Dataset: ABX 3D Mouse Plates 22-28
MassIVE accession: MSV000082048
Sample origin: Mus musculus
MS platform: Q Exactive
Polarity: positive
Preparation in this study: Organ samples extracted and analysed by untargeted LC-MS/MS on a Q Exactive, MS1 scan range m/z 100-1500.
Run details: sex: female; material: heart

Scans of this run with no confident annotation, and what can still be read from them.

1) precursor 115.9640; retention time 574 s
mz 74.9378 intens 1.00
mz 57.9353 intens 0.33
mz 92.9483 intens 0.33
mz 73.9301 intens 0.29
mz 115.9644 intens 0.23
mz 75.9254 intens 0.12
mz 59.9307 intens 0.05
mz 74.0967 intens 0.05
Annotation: Reads as inorganic or metal-containing ion. Confidence 0.80.

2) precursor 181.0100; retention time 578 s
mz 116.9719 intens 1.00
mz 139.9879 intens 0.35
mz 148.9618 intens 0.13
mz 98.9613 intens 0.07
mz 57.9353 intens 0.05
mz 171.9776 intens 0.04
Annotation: Reads as inorganic or metal-containing ion. Confidence 0.80.

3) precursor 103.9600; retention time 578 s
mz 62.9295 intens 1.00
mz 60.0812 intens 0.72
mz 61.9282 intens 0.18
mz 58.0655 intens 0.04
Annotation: Reads as inorganic or metal-containing ion. This scan alone may not settle the call. Confidence 0.78.

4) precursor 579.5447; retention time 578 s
mz 293.3031 intens 1.00
mz 282.2786 intens 0.96 [C18H36NO+]
mz 265.2718 intens 0.96
mz 294.3063 intens 0.69
mz 324.2892 intens 0.66 [C20H38NO2+]
mz 292.3011 intens 0.53 [C20H38N+]
mz 264.2681 intens 0.51 [C18H34N+]
mz 266.2755 intens 0.42
mz 323.3054 intens 0.37 [C20H39N2O+]
mz 281.2953 intens 0.29 [C18H37N2+]
mz 341.3175 intens 0.13 [C20H41N2O2+]
mz 310.3113 intens 0.12 [C20H40NO+]
mz 579.5463 intens 0.11 [C36H71N2O3+ precursor]
mz 299.3030 intens 0.09
mz 455.6763 intens 0.09
mz 374.7698 intens 0.09
mz 391.0011 intens 0.09
mz 491.7879 intens 0.09
mz 280.2985 intens 0.08
mz 283.2827 intens 0.08
mz 319.9636 intens 0.08
mz 68.9374 intens 0.07
mz 64.0615 intens 0.06
Annotation: C36H71N2O3+; most likely C36H70N2O3 as [M+H]+. No structure assigned. This scan alone may not settle the call. Confidence 0.78.
Ranked candidates for C36H70N2O3 [M+H]+: CCCCCCCCCCCCCCCC(=O)NCCN(C(C)=O)C(=O)CCCCCCCCCCCCCCC (in silico) (0.10); other (0.90)

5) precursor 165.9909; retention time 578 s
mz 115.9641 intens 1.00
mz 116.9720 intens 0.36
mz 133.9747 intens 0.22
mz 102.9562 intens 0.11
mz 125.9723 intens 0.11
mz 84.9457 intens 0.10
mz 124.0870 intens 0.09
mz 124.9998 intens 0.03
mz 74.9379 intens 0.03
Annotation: Reads as inorganic or metal-containing ion. Confidence 0.80.

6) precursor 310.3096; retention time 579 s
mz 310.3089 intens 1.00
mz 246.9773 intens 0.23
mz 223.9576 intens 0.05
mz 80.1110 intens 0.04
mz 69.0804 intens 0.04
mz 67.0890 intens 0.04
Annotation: Ion formula probably C20H40NO+. May be an in-source fragment.

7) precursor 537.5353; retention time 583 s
mz 282.2788 intens 1.00 [C18H36NO+]
mz 281.2939 intens 0.30
mz 299.3047 intens 0.28 [C18H39N2O+]
mz 283.2821 intens 0.13
mz 282.3079 intens 0.04
mz 537.5341 intens 0.03 [C34H69N2O2+ precursor]
mz 224.2364 intens 0.03
mz 205.1644 intens 0.03
mz 258.2482 intens 0.03
Annotation: [M+H]+ of C34H68N2O2; a weak lead is N-[2-(hexadecanoylamino)ethyl]hexadecanamide, CCCCCCCCCCCCCCCC(=O)NCCNC(=O)CCCCCCCCCCCCCCC or something close to it. Confidence 0.68.
Ranked candidates for C34H68N2O2 [M+H]+: N-[2-(hexadecanoylamino)ethyl]hexadecanamide, CCCCCCCCCCCCCCCC(=O)NCCNC(=O)CCCCCCCCCCCCCCC (0.68); other (0.32)

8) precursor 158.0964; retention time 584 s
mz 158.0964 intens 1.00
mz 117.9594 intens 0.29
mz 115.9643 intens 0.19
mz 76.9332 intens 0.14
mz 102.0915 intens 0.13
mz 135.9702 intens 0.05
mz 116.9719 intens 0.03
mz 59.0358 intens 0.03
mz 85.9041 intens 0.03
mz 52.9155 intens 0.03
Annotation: Reads as inorganic or metal-containing ion. Confidence 0.80.

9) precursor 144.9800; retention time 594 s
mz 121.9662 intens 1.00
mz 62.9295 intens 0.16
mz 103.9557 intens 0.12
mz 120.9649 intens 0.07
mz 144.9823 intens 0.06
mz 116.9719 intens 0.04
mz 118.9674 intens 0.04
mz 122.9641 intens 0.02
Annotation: Reads as inorganic or metal-containing ion. Confidence 0.80.

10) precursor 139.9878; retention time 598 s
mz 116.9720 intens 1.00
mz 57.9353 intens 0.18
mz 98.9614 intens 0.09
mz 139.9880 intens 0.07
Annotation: Reads as inorganic or metal-containing ion. Confidence 0.80.

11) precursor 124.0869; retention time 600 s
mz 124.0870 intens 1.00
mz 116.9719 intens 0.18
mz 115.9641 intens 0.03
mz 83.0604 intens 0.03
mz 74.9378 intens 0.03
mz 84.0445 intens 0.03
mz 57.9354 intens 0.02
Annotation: Reads as inorganic or metal-containing ion. Confidence 0.80.

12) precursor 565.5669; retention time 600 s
mz 282.2790 intens 1.00 [C18H36NO+]
mz 310.3100 intens 0.80 [C20H40NO+]
mz 281.2950 intens 0.31 [C18H37N2+]
mz 309.3263 intens 0.26 [C20H41N2+]
mz 299.3064 intens 0.19 [C18H39N2O+]
mz 327.3375 intens 0.14 [C20H43N2O+]
mz 311.3143 intens 0.06
mz 283.2816 intens 0.06
mz 565.5667 intens 0.03 [C36H73N2O2+ precursor]
Annotation: [M+H]+ of C36H72N2O2; probably N-[2-(hexadecanoylamino)ethyl]octadecanamide, CCCCCCCCCCCCCCCCCC(=O)NCCNC(=O)CCCCCCCCCCCCCCC or a near isomer. Confidence 0.73.
Ranked candidates for C36H72N2O2 [M+H]+: N-[2-(hexadecanoylamino)ethyl]octadecanamide, CCCCCCCCCCCCCCCCCC(=O)NCCNC(=O)CCCCCCCCCCCCCCC (0.73); other (0.27)

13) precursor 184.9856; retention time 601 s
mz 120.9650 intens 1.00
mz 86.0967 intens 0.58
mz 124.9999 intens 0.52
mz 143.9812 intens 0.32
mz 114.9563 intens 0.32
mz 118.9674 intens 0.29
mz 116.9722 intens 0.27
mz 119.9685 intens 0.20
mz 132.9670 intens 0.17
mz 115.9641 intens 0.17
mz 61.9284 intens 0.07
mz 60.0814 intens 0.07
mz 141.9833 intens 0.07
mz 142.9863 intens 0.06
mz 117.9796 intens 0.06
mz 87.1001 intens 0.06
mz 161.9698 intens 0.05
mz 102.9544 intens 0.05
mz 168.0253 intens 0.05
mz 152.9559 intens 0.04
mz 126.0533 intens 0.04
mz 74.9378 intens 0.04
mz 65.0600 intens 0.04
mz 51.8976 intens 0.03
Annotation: Reads as inorganic or metal-containing ion. Confidence 0.80.

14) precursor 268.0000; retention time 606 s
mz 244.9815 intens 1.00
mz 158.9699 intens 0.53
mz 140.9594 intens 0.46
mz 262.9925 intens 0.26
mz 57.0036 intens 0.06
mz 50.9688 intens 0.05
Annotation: Reads as inorganic or metal-containing ion. Confidence 0.80.

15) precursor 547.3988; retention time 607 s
mz 305.1380 intens 1.00 [C17H21O5+]
mz 193.0133 intens 0.76 [C9H5O5+]
mz 71.0858 intens 0.47 [C5H11+]
mz 57.0705 intens 0.26 [C4H9+]
mz 264.2685 intens 0.07
mz 306.1407 intens 0.06
mz 171.9558 intens 0.04
mz 323.1487 intens 0.04
mz 194.0159 intens 0.04
mz 113.1329 intens 0.04
mz 426.8117 intens 0.03
Annotation: C33H55O6+; most likely C33H54O6 as [M+H]+. No structure assigned. Confidence 1.00.
Ranked candidates for C33H54O6 [M+H]+: Tris(2-ethylhexyl)trimellitate, CCCCC(CC)COC(=O)c1ccc(C(=O)OCC(CC)CCCC)c(C(=O)OCC(CC)CCCC)c1 (0.30); tris(6-methylheptyl) benzene-1,2,4-tricarboxylate, CC(C)CCCCCOC(=O)c1ccc(C(=O)OCCCCCC(C)C)c(C(=O)OCCCCCC(C)C)c1 (0.12); trioctyl benzene-1,2,4-tricarboxylate, CCCCCCCCOC(=O)c1ccc(C(=O)OCCCCCCCC)c(C(=O)OCCCCCCCC)c1 (0.11); tris(2-ethylhexyl) benzene-1,2,3-tricarboxylate, CCCCC(CC)COC(=O)c1cccc(C(=O)OCC(CC)CCCC)c1C(=O)OCC(CC)CCCC (0.04); tris(6-methylheptyl) benzene-1,2,3-tricarboxylate, CC(C)CCCCCOC(=O)c1cccc(C(=O)OCCCCCC(C)C)c1C(=O)OCCCCCC(C)C (0.04); other (0.39)
